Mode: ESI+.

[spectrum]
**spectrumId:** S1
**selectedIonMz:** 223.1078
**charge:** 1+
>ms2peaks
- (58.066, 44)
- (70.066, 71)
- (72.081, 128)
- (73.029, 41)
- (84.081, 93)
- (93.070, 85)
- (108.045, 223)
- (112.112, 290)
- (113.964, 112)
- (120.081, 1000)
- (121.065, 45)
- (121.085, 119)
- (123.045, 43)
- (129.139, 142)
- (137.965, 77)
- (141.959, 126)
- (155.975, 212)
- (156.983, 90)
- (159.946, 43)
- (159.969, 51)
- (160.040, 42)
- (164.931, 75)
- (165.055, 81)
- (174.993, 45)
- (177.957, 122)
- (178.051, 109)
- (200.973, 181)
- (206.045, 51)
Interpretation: Ion C11H15N2O3+, likely [M+H]+ of C11H14N2O3; structure open. Eluted at 40 s.
Peak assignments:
178.051: C9H8NO3+ loss of C2H7N
165.055: C9H9O3+ loss of C2H6N2
160.040: C9H6NO2+ loss of C2H9NO
123.045: C7H7O2+
121.065: C8H9O+
120.081: C8H10N+
108.045: C6H6NO+
93.070: C7H9+
84.081: C5H10N+
73.029: C3H5O2+
72.081: C4H10N+
70.066: C4H8N+
58.066: C3H8N+

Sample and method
Source: Mus musculus
MS platform: Q Exactive
Study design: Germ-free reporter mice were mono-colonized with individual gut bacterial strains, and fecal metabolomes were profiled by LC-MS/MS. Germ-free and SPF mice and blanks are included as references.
This injection: material: feces; treatment: mono-colonized with Clostridium perfringes
Data set: Mono-Colonized GF Reporter Mice
Keywords: Germ-free, Mouse
